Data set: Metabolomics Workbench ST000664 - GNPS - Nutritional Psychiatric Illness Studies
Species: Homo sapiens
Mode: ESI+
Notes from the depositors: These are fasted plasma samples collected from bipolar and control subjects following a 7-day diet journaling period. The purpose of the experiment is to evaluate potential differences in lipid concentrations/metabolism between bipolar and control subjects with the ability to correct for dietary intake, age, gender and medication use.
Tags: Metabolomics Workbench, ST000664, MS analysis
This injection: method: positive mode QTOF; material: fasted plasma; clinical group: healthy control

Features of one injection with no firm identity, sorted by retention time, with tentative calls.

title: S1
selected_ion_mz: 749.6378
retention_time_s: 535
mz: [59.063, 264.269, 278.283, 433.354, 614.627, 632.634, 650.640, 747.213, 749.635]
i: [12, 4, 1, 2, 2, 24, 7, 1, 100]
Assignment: Best ion formula, uncertain: C45H85N2O6+. Another ion of the same compound would help confirm this.
Peak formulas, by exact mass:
264.269 C18H34N+
278.283 C19H36N+
433.354 C24H49O6+
614.627 C42H80NO+ (C3H5NO5 lost)
632.634 C42H82NO2+ (C3H3NO4 lost)
749.635 C45H85N2O6+ (precursor)

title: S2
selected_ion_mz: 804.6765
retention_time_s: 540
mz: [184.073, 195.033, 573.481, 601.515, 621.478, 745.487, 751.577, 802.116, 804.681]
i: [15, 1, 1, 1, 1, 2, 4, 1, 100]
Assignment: C46H95NO7P+; most likely C46H94NO7P as [M+H]+. No structure assigned.
Peak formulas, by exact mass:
184.073 C5H15NO4P+
804.681 C46H95NO7P+ (precursor)

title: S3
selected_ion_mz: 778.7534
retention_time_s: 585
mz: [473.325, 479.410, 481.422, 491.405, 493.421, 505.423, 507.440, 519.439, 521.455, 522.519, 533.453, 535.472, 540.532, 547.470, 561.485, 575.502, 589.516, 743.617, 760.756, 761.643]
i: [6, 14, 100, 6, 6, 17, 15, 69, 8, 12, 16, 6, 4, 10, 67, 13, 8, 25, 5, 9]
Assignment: Best ion formula, uncertain: C50H98NO4+. What was isolated is the M+2 isotope of that ion.

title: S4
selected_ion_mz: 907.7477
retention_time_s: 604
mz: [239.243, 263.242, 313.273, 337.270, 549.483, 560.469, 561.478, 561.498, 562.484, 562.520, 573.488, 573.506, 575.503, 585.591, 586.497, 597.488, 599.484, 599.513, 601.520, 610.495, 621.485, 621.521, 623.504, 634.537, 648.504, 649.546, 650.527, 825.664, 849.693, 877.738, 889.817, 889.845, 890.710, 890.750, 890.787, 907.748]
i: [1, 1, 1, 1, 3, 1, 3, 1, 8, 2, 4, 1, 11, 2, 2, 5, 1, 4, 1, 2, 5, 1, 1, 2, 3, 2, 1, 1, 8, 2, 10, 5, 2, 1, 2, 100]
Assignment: Best ion formula, uncertain: C58H100NO6+. What was isolated is the M+1 isotope of that ion.

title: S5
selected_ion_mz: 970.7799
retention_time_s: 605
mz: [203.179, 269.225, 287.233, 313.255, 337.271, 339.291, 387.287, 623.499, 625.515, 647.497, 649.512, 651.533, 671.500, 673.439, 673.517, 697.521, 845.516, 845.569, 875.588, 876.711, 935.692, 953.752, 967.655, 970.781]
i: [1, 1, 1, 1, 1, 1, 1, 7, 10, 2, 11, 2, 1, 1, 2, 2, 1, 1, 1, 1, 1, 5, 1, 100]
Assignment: Ion formula C63H104NO6+; adduct and structure open.

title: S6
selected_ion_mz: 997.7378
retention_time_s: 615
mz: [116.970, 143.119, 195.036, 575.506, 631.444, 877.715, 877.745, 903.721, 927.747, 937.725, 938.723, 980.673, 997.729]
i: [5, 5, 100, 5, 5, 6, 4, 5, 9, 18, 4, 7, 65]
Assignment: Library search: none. Formula: undetermined. Neutral losses: C2H4O2 to 937.725. Low-mass fragments fit 143.119 C7H15N2O+.

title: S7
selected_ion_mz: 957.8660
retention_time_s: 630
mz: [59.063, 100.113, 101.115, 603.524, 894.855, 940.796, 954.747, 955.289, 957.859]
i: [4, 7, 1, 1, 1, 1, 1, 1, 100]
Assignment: Best ion formula, uncertain: C61H114NO6+. What was isolated is the M+1 isotope of that ion.

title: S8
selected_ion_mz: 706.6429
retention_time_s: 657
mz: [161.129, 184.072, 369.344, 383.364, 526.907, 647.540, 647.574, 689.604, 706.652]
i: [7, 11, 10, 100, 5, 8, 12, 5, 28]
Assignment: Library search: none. Formula candidates: C43H84N3O4+ (70% of fragment height). Neutral losses: C3H9N to 647.574.
